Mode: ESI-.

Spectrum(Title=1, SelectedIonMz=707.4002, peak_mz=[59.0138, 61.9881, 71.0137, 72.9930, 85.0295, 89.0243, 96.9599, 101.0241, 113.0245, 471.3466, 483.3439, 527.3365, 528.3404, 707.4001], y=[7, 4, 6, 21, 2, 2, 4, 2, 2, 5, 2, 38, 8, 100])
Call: Losses from the precursor: C6H12O6 to 527.3365. Low-mass fragments fit 113.0245 C5H5O3-, 89.0243 C3H5O3-, 72.9930 C2HO3-, 71.0137 C3H3O2-, 59.0138 C2H3O2-. No confident formula. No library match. CE 27.5.

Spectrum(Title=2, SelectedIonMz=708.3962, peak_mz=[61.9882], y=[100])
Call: Ion formula probably C37H58NO12-. Confidence 0.81. CE 27.5.

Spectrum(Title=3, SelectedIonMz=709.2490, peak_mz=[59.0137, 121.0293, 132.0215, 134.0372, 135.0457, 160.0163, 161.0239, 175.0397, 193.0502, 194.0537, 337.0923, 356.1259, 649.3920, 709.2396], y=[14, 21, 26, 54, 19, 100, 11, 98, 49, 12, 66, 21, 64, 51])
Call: Low-mass fragments fit 121.0293 C7H5O2-, 59.0137 C2H3O2-. No confident formula. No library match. CE 27.5.

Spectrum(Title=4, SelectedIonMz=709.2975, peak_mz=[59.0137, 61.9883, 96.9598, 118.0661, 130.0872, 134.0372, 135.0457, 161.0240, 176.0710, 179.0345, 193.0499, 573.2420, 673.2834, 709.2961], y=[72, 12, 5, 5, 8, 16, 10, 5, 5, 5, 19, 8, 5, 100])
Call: Low-mass fragments fit 130.0872 C6H12NO2-, 118.0661 C8H8N-, 59.0137 C2H3O2-. No confident formula. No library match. CE 27.5.

Spectrum(Title=5, SelectedIonMz=709.3647, peak_mz=[59.0137, 71.0138, 72.9930, 75.0086, 85.0294, 89.0243, 99.0086, 101.0243, 113.0244, 249.0612, 279.2323, 649.3943, 650.3980, 709.3641], y=[31, 22, 5, 10, 17, 10, 6, 9, 14, 5, 6, 43, 8, 100], ion=["C2H3O2-", "C3H3O2-", "C2HO3-", "C2H3O3-", "C4H5O2-", "C3H5O3-", "C4H3O3-", "C4H5O3-", "C5H5O3-", "C9H13O8-", "", "", "", "precursor"])
Call: C33H57O16-; most likely C33H58O16 as [M-H]-. No structure assigned. Confidence 0.91. CE 27.5.

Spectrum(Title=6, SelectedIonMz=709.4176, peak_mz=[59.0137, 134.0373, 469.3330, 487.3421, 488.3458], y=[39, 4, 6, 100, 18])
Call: Composition C38H61O12-; not identified further. CE 27.5.

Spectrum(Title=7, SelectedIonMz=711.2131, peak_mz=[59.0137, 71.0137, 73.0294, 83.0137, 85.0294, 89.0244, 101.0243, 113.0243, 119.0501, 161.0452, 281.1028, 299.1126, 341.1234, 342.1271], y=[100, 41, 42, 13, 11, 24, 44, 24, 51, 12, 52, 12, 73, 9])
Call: Low-mass fragments fit 119.0501 C8H7O-, 113.0243 C5H5O3-, 101.0243 C4H5O3-, 89.0244 C3H5O3-, 85.0294 C4H5O2-, 83.0137 C4H3O2-, 73.0294 C3H5O2-, 71.0137 C3H3O2-, 59.0137 C2H3O2-. Often a marker: 113.0243 (hexuronic acid or hexose fragment), 89.0244 (lactate); isomers are possible. No confident formula. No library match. CE 27.5.

Spectrum(Title=8, SelectedIonMz=711.2858, peak_mz=[59.0137, 71.0137, 89.0243, 101.0243, 113.0244, 119.0349, 119.0500, 161.1334, 187.1124, 205.1233, 299.1131, 487.2330, 531.2228, 711.2864], y=[89, 54, 57, 30, 21, 21, 20, 22, 56, 25, 43, 23, 100, 54], ion=["C2H3O2-", "C3H3O2-", "C3H5O3-", "C4H5O3-", "C5H5O3-", "C4H7O4-", "C8H7O-", "C12H17-", "C13H15O-", "C13H17O2-", "", "", "", "precursor"])
Call: C34H47O16-; most likely C34H48O16 as [M-H]-. No structure assigned. Confidence 0.97. CE 27.5.

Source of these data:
Species named by the depositors: Osmanthus fragrans
Acquired on: Q Exactive
Project: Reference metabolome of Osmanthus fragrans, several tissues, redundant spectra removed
